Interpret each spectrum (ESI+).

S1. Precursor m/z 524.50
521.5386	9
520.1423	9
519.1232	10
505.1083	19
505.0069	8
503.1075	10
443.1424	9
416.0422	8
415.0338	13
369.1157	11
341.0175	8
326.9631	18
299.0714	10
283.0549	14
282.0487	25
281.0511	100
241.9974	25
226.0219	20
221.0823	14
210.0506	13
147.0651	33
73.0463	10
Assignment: Likely siloxane background ion. A better scan would help confirm this. Retention 339 s.

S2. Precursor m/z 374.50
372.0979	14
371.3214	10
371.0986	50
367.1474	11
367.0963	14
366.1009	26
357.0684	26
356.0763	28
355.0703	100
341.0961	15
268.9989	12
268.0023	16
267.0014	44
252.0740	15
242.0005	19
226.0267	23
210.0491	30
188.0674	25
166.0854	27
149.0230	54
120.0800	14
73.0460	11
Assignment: Likely siloxane background ion. A better scan would help confirm this. Retention 340 s.

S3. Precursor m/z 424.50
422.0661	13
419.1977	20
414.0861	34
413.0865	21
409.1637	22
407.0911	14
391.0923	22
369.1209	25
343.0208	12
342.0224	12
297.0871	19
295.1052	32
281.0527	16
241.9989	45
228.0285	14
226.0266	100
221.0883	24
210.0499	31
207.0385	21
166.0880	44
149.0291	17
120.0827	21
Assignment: Likely siloxane background ion. A better scan would help confirm this. Retention 340 s.

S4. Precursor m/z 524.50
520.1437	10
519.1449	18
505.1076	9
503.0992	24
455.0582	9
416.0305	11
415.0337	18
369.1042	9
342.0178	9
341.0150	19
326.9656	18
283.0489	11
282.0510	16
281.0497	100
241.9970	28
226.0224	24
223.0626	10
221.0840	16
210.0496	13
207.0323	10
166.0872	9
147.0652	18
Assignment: Likely siloxane background ion. Retention 340 s.

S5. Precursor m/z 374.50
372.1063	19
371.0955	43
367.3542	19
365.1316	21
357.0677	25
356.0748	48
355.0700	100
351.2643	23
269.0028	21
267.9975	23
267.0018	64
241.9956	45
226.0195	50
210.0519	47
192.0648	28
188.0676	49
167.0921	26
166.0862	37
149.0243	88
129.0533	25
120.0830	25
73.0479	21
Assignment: Likely siloxane background ion. A better scan would help confirm this. Retention 340 s.

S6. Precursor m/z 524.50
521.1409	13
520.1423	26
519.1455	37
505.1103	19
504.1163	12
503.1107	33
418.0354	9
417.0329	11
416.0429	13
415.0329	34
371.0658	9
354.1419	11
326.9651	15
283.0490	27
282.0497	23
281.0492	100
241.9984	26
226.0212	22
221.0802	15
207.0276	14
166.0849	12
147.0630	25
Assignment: Likely siloxane background ion. Retention 341 s.

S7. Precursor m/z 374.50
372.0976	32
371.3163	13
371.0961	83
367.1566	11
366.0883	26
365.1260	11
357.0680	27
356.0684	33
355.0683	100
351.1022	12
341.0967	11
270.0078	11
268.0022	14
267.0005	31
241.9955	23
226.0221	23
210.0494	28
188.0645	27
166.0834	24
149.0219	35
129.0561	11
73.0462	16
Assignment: Likely siloxane background ion. A better scan would help confirm this. Retention 341 s.

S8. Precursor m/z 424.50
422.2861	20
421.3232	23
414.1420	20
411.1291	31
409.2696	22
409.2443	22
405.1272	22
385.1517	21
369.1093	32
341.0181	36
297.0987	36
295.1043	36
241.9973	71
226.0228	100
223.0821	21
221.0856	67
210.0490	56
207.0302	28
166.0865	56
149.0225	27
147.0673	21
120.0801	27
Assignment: Likely siloxane background ion. A better scan would help confirm this. Retention 341 s.

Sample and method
Sample origin: Homo sapiens
Mass spectrometer: TripleTOF 5600+
Method: SWATH positive mode
Material: serum
Clinical group: NASH with hepatocellular carcinoma
Project: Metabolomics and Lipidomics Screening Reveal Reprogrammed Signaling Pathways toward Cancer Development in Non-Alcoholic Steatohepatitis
Keywords: NASH, HCC, Cancer, Metabolomics
